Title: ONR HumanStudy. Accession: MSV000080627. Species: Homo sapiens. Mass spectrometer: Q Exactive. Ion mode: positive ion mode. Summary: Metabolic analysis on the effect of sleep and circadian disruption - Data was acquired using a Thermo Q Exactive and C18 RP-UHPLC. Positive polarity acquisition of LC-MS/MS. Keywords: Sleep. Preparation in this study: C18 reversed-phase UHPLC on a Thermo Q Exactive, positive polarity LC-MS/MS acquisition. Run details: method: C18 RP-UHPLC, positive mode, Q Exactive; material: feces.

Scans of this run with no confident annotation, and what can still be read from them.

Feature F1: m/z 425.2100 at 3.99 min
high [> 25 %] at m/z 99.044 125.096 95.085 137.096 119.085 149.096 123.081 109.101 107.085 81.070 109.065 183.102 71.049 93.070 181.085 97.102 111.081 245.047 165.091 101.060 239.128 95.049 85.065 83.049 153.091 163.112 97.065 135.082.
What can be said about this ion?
Ion formula probably C20H34NaO8+. This ion alone may not settle the call. Estimated probability 0.52.
Peaks:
- 239.128 = C13H19O4+ (C7H15NaO4 lost)
- 183.102 = C10H15O3+
- 165.091 = C10H13O2+
- 163.112 = C11H15O+
- 149.096 = C10H13O+
- 137.096 = C9H13O+
- 119.085 = C9H11+
- 111.081 = C7H11O+
- 109.101 = C8H13+
- 109.065 = C7H9O+
- 107.085 = C8H11+
- 101.060 = C5H9O2+
- 99.044 = C5H7O2+
- 97.102 = C7H13+
- 97.065 = C6H9O+
- 95.085 = C7H11+
- 95.049 = C6H7O+
- 93.070 = C7H9+
- 85.065 = C5H9O+
- 83.049 = C5H7O+
- 81.070 = C6H9+
- 71.049 = C4H7O+

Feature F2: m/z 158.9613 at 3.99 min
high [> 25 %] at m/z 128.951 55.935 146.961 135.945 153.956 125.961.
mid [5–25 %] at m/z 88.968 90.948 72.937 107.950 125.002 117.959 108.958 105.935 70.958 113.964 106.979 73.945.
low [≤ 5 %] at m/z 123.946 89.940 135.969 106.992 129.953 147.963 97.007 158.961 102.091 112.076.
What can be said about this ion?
Likely inorganic or metal-containing ion. Estimated probability 0.80.

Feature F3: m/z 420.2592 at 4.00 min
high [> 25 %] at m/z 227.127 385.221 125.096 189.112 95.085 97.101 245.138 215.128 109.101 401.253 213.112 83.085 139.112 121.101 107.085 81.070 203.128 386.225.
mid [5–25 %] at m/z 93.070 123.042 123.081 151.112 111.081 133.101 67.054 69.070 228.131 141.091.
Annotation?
Ion formula probably C20H38NO8+.
Peaks:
- 385.221 = C20H33O7+ (H2O + NH3 lost)
- 245.138 = C12H21O5+ (C8H17NO3 lost)
- 227.127 = C12H19O4+ (C8H19NO4 lost)
- 215.128 = C11H19O4+
- 213.112 = C11H17O4+
- 203.128 = C10H19O4+
- 189.112 = C9H17O4+
- 151.112 = C10H15O+
- 141.091 = C8H13O2+
- 139.112 = C9H15O+
- 133.101 = C10H13+
- 111.081 = C7H11O+
- 109.101 = C8H13+
- 107.085 = C8H11+
- 97.101 = C7H13+
- 95.085 = C7H11+
- 93.070 = C7H9+
- 83.085 = C6H11+
- 81.070 = C6H9+
- 69.070 = C5H9+
- 67.054 = C5H7+

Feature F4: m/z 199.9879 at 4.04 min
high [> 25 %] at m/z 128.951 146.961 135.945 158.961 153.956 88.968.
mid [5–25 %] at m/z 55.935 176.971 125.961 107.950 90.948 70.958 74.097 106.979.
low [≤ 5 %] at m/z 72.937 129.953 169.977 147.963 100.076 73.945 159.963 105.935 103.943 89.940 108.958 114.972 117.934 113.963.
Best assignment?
Likely inorganic or metal-containing ion. Estimated probability 0.80.

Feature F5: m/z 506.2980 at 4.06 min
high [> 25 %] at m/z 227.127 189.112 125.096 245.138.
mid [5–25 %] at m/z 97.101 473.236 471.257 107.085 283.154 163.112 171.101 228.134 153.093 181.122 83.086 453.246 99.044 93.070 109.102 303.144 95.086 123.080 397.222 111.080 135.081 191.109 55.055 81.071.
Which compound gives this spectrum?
Likely formula C24H40O10 ([M+NH4]+, ion C24H44NO10+). This scan alone may not settle the call. Estimated probability 0.81.
Peaks:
- 471.257 = C24H39O9+ (H2O + NH3 lost)
- 453.246 = C24H37O8+ (2 H2O + NH3 lost)
- 397.222 = C21H33O7+ (C3H11NO3 lost)
- 303.144 = C14H23O7+
- 283.154 = C15H23O5+
- 245.138 = C12H21O5+
- 227.127 = C12H19O4+
- 189.112 = C9H17O4+
- 181.122 = C11H17O2+
- 171.101 = C9H15O3+
- 163.112 = C11H15O+
- 111.080 = C7H11O+
- 109.102 = C8H13+
- 107.085 = C8H11+
- 99.044 = C5H7O2+
- 97.101 = C7H13+
- 95.086 = C7H11+
- 93.070 = C7H9+
- 83.086 = C6H11+
- 81.071 = C6H9+
- 55.055 = C4H7+

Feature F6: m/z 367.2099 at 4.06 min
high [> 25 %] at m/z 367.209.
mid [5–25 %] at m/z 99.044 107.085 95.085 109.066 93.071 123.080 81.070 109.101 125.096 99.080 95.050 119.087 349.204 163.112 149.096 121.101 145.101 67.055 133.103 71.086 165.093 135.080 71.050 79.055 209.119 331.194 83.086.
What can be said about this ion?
Ion formula probably C20H31O6+. Estimated probability 0.67.
Peaks:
- 367.209 = precursor
- 163.112 = C11H15O+
- 149.096 = C10H13O+
- 145.101 = C11H13+
- 119.087 = C9H11+
- 109.101 = C8H13+
- 109.066 = C7H9O+
- 107.085 = C8H11+
- 99.080 = C6H11O+
- 99.044 = C5H7O2+
- 95.085 = C7H11+
- 95.050 = C6H7O+
- 93.071 = C7H9+
- 83.086 = C6H11+
- 81.070 = C6H9+
- 79.055 = C6H7+
- 71.086 = C5H11+
- 71.050 = C4H7O+
- 67.055 = C5H7+

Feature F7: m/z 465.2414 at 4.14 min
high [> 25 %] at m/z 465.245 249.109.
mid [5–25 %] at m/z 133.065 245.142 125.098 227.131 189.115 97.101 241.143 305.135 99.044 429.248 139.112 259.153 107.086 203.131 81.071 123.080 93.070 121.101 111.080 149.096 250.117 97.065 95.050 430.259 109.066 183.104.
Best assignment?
Ion formula probably C23H38NaO8+. Estimated probability 0.56.
Peaks:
- 465.245 = precursor
- 305.135 = C15H22NaO5+ (C8H16O3 lost)
- 249.109 = C12H18NaO4+
- 149.096 = C10H13O+
- 139.112 = C9H15O+
- 133.065 = C9H9O+
- 111.080 = C7H11O+
- 109.066 = C7H9O+
- 107.086 = C8H11+
- 99.044 = C5H7O2+
- 97.101 = C7H13+
- 97.065 = C6H9O+
- 95.050 = C6H7O+
- 93.070 = C7H9+
- 81.071 = C6H9+

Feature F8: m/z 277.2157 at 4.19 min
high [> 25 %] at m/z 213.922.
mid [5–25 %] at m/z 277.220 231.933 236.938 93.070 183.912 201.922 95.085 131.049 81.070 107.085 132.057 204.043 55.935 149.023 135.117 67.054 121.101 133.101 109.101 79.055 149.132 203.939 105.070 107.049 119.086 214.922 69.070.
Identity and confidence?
Ion formula C18H29O2+; adduct and structure open. Some main peaks are unassigned, so the spectrum may be mixed.

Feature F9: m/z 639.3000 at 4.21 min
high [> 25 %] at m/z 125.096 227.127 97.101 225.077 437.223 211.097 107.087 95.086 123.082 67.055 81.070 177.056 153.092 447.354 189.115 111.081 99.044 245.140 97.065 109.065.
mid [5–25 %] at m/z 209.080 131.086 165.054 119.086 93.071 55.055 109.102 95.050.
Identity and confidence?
Small ions: 131.086 C10H11+, 119.086 C9H11+, 109.102 C8H13+, 107.087 C8H11+, 97.101 C7H13+, 95.086 C7H11+, 93.071 C7H9+, 81.070 C6H9+, 67.055 C5H7+, 55.055 C4H7+.

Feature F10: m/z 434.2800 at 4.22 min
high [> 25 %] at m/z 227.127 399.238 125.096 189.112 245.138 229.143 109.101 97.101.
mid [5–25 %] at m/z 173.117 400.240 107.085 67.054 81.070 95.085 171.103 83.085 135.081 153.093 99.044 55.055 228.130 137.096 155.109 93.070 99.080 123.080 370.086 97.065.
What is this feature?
Small ions: 109.101 C8H13+, 107.085 C8H11+, 97.101 C7H13+, 95.085 C7H11+, 93.070 C7H9+, 83.085 C6H11+, 81.070 C6H9+, 67.054 C5H7+, 55.055 C4H7+.

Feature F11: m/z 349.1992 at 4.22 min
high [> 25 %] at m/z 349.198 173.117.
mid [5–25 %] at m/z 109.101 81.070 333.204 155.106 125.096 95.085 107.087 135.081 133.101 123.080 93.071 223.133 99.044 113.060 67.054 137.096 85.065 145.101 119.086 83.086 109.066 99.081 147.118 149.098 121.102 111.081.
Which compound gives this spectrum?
Ion formula probably C20H29O5+. Possibly formed in the source. Estimated probability 0.88.
Peaks:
- 349.198 = precursor
- 223.133 = C13H19O3+ (C7H10O2 lost)
- 173.117 = C9H17O3+ (C11H12O2 lost)
- 155.106 = C9H15O2+ (C11H14O3 lost)
- 145.101 = C11H13+
- 137.096 = C9H13O+
- 133.101 = C10H13+
- 119.086 = C9H11+
- 113.060 = C6H9O2+
- 111.081 = C7H11O+
- 109.101 = C8H13+
- 109.066 = C7H9O+
- 107.087 = C8H11+
- 99.081 = C6H11O+
- 99.044 = C5H7O2+
- 95.085 = C7H11+
- 93.071 = C7H9+
- 85.065 = C5H9O+
- 83.086 = C6H11+
- 81.070 = C6H9+
- 67.054 = C5H7+

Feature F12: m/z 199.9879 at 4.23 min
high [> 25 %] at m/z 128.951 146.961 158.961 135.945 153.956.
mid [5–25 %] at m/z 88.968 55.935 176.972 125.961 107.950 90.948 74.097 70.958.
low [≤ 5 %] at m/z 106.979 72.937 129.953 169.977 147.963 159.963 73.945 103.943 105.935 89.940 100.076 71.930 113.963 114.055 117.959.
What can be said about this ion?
Likely inorganic or metal-containing ion. Estimated probability 0.80.

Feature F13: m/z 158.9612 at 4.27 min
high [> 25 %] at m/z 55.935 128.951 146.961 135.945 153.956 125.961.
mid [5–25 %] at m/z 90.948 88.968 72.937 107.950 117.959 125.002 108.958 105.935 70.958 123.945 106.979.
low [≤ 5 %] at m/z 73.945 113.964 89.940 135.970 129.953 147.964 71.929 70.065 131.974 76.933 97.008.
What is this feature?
Likely inorganic or metal-containing ion. Estimated probability 0.80.

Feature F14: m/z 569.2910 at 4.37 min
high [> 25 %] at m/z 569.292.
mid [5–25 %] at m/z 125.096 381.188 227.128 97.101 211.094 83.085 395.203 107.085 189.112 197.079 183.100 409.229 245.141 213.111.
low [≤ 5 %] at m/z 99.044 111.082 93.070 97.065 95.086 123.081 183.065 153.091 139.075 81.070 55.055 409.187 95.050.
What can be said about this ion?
Ion formula probably C27H46NaO11+.
Peaks:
- 569.292 = precursor
- 409.187 = C19H30NaO8+ (C8H16O3 lost)
- 227.128 = C12H19O4+
- 211.094 = C9H16NaO4+
- 197.079 = C8H14NaO4+
- 189.112 = C9H17O4+
- 183.065 = C9H11O4+
- 139.075 = C8H11O2+
- 111.082 = C7H11O+
- 107.085 = C8H11+
- 99.044 = C5H7O2+
- 97.101 = C7H13+
- 97.065 = C6H9O+
- 95.086 = C7H11+
- 95.050 = C6H7O+
- 93.070 = C7H9+
- 83.085 = C6H11+
- 81.070 = C6H9+
- 55.055 = C4H7+

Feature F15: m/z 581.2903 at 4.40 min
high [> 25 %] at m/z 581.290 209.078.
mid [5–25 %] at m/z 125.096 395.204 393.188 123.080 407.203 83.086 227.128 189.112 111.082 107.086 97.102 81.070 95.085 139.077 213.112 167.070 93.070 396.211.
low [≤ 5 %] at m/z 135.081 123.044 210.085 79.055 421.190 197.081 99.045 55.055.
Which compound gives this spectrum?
Ion formula probably C30H45O11+. This ion alone may not settle the call. Estimated probability 0.57.
Peaks:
- 581.290 = precursor
- 407.203 = C22H31O7+ (C8H14O4 lost)
- 395.204 = C21H31O7+ (C9H14O4 lost)
- 393.188 = C21H29O7+ (C9H16O4 lost)
- 227.128 = C12H19O4+
- 213.112 = C11H17O4+
- 197.081 = C10H13O4+
- 189.112 = C9H17O4+
- 167.070 = C9H11O3+
- 123.044 = C7H7O2+
- 111.082 = C7H11O+
- 107.086 = C8H11+
- 99.045 = C5H7O2+
- 97.102 = C7H13+
- 95.085 = C7H11+
- 93.070 = C7H9+
- 83.086 = C6H11+
- 81.070 = C6H9+
- 79.055 = C6H7+
- 55.055 = C4H7+

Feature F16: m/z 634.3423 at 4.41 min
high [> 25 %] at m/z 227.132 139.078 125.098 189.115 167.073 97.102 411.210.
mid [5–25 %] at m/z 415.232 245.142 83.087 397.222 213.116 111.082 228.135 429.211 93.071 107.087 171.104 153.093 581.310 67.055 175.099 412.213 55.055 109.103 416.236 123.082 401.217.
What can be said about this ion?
Ion formula probably C30H52NO13+. This ion alone may not settle the call. Estimated probability 0.87.
Peaks:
- 429.211 = C21H33O9+
- 415.232 = C21H35O8+
- 401.217 = C20H33O8+
- 397.222 = C21H33O7+
- 107.087 = C8H11+
- 97.102 = C7H13+
- 93.071 = C7H9+
- 83.087 = C6H11+
- 67.055 = C5H7+
- 55.055 = C4H7+

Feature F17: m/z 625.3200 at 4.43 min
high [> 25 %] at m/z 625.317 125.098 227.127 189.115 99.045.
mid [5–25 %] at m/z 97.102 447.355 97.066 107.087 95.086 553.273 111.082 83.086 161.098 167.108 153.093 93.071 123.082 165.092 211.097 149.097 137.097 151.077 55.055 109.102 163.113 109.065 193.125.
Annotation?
Ion formula probably C30H50NaO12+. This ion alone may not settle the call. Estimated probability 0.70.
Peaks:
- 625.317 = precursor
- 227.127 = C12H19O4+
- 211.097 = C11H15O4+
- 165.092 = C10H13O2+
- 149.097 = C10H13O+
- 137.097 = C9H13O+
- 111.082 = C7H11O+
- 109.102 = C8H13+
- 109.065 = C7H9O+
- 107.087 = C8H11+
- 99.045 = C5H7O2+
- 97.102 = C7H13+
- 97.066 = C6H9O+
- 95.086 = C7H11+
- 93.071 = C7H9+
- 83.086 = C6H11+
- 55.055 = C4H7+

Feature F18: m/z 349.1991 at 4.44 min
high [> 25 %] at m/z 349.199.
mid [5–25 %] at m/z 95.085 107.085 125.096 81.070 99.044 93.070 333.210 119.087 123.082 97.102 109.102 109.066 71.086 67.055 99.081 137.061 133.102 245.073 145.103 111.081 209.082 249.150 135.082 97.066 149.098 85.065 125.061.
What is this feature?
Ion formula probably C18H30NaO5+. This scan alone may not settle the call. Estimated probability 0.74.
Peaks:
- 349.199 = precursor
- 249.150 = C15H21O3+ (C3H9NaO2 lost)
- 209.082 = C11H13O4+ (C7H17NaO lost)
- 133.102 = C10H13+
- 125.061 = C7H9O2+
- 119.087 = C9H11+
- 111.081 = C7H11O+
- 109.102 = C8H13+
- 109.066 = C7H9O+
- 107.085 = C8H11+
- 99.081 = C6H11O+
- 99.044 = C5H7O2+
- 97.102 = C7H13+
- 97.066 = C6H9O+
- 95.085 = C7H11+
- 93.070 = C7H9+
- 85.065 = C5H9O+
- 81.070 = C6H9+
- 71.086 = C5H11+
- 67.055 = C5H7+

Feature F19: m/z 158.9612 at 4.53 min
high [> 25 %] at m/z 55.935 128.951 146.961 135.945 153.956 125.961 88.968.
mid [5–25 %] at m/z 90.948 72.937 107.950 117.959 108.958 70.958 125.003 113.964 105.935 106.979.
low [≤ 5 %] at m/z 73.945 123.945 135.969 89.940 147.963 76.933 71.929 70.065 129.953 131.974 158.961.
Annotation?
Likely inorganic or metal-containing ion. Estimated probability 0.80.
